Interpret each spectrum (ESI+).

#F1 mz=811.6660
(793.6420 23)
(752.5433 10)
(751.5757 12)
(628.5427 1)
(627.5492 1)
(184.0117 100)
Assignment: Ion formula probably C47H92N2O6P+. This scan alone may not settle the call. RT = 22.3 min

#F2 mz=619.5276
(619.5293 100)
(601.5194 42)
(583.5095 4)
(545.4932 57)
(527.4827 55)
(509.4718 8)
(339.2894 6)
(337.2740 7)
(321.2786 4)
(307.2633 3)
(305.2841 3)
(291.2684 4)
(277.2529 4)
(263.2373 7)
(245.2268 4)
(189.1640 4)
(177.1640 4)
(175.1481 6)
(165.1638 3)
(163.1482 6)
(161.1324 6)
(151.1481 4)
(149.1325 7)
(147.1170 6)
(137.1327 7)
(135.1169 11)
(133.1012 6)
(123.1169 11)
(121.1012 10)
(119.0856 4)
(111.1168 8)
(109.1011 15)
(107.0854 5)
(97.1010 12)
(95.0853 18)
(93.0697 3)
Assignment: C39H71O5+; most likely C39H70O5 as [M+H]+. No structure assigned. RT = 22.3 min.
Fragment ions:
  93.0697 C7H9+
  95.0853 C7H11+
  97.1010 C7H13+
  107.0854 C8H11+
  109.1011 C8H13+
  111.1168 C8H15+
  119.0856 C9H11+
  121.1012 C9H13+
  123.1169 C9H15+
  133.1012 C10H13+
  135.1169 C10H15+
  137.1327 C10H17+
  147.1170 C11H15+
  149.1325 C11H17+
  151.1481 C11H19+
  161.1324 C12H17+
  163.1482 C12H19+
  165.1638 C12H21+
  175.1481 C13H19+
  177.1640 C13H21+
  189.1640 C14H21+
  245.2268 C18H29+
  263.2373 C18H31O+
  277.2529 C19H33O+
  291.2684 C20H35O+
  305.2841 C21H37O+
  307.2633 C20H35O2+
  321.2786 C21H37O2+
  337.2740 C21H37O3+
  339.2894 C21H39O3+
  509.4718 C36H61O+
  527.4827 C36H63O2+ (C3H8O3 lost)
  545.4932 C36H65O3+ (C3H6O2 lost)
  583.5095 C39H67O3+ (2 H2O lost)
  601.5194 C39H69O4+ (H2O lost)
  619.5293 precursor

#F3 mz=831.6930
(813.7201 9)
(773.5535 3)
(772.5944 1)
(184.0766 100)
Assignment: C47H96N2O7P+; most likely C47H95N2O7P as [M+H]+. No structure assigned. RT = 22.4 min.
Fragment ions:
  184.0766 C12H10NO+

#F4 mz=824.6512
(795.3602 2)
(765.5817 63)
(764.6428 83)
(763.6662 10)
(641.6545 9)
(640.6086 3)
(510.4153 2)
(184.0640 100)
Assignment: Ion formula probably C48H91NO7P+. This scan alone may not settle the call. RT = 22.5 min.
Fragment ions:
  765.5817 C45H82O7P+ (C3H9N lost)

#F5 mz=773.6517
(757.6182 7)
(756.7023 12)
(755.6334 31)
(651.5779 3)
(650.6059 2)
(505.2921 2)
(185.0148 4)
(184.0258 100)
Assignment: Ion formula probably C44H90N2O6P+. This scan alone may not settle the call. RT = 22.5 min

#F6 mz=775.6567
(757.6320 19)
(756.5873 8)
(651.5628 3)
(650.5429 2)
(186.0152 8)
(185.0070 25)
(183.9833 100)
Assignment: Ion formula probably C44H90N2O6P+. The selected precursor is its M+2 isotope peak. RT = 22.5 min

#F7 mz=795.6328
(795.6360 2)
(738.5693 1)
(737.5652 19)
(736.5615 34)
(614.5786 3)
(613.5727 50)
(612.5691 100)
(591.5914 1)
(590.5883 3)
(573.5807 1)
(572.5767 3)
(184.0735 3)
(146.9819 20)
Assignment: C44H89N2NaO6P+; most likely C44H89N2O6P as [M+Na]+. No structure assigned. RT = 22.5 min.
Fragment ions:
  146.9819 C2H5NaO4P+
  736.5615 C41H80NNaO6P+ (C3H9N lost)
  795.6360 precursor

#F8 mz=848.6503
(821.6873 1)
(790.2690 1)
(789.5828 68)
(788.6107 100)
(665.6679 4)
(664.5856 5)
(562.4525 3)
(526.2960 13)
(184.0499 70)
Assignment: Ion formula probably C50H91NO7P+. This scan alone may not settle the call. RT = 22.6 min.
Fragment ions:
  788.6107 C48H85O6P+•
  789.5828 C47H82O7P+ (C3H9N lost)

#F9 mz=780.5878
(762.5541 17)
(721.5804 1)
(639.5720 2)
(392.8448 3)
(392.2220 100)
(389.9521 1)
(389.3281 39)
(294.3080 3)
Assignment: Ion formula probably C45H83NO7P+. Class: Glycerophospholipids. This scan alone may not settle the call. RT = 22.6 min.
Fragment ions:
  389.3281 C25H43NO2+•
  392.2220 C25H30NO3+
  762.5541 C45H79O7P+•

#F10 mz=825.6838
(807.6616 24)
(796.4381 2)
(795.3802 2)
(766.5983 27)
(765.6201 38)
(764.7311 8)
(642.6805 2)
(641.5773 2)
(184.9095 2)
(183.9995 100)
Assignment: Probably SM 43:3;O2, C48H93N2O6P, as [M+H]+. This scan alone may not settle the call. RT = 22.6 min.
Fragment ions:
  183.9995 C3H7NO6P+

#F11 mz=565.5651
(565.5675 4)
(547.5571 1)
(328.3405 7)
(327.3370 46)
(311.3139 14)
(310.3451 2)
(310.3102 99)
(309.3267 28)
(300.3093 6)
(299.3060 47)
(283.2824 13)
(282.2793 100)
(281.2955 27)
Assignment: [M+H]+ of C36H72N2O2; probably N-[2-(hexadecanoylamino)ethyl]octadecanamide, CCCCCCCCCCCCCCCCCC(=O)NCCNC(=O)CCCCCCCCCCCCCCC or a near isomer. Class: Fatty Acyls. RT = 22.6 min.
Ranked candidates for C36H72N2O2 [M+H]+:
  N-[2-(hexadecanoylamino)ethyl]octadecanamide, CCCCCCCCCCCCCCCCCC(=O)NCCNC(=O)CCCCCCCCCCCCCCC 73%
  something else 27%
Fragment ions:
  281.2955 C18H37N2+
  282.2793 C18H36NO+
  299.3060 C18H39N2O+
  309.3267 C20H41N2+
  310.3102 C20H40NO+
  327.3370 C20H43N2O+
  565.5675 precursor

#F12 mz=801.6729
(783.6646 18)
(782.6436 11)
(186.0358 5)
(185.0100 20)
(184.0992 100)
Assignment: Tentatively the lipid SM 41:2;O2 (C46H91N2O6P, [M+H]+). The selected precursor is its M+2 isotope peak. RT = 22.7 min

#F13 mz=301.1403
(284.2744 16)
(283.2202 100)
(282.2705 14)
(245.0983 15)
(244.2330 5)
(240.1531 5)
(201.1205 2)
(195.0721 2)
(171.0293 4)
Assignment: Ion formula probably C16H22NaO4+. This scan alone may not settle the call. RT = 22.7 min

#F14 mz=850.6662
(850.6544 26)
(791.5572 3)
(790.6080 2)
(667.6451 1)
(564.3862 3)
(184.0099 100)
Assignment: Ion formula C50H93NO7P+; adduct and structure open. This scan alone may not settle the call. Much of the strong signal is not assigned to this ion. RT = 22.7 min

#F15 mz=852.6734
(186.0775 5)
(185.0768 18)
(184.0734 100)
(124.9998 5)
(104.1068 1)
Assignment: [M+H]+ of PC O-42:5, C50H92NO7P. The selected precursor is its M+2 isotope peak. RT = 22.7 min

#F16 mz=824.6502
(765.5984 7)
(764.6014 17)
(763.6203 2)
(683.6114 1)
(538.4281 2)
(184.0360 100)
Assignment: C48H91NO7P+; most likely C48H90NO7P as [M+H]+. No structure assigned. This scan alone may not settle the call. RT = 22.8 min.
Fragment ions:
  184.0360 C4H11NO5P+

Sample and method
Species: Homo sapiens
Material: plasma
Method: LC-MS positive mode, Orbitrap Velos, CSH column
Extract: modified Folch chloroform/methanol
Title: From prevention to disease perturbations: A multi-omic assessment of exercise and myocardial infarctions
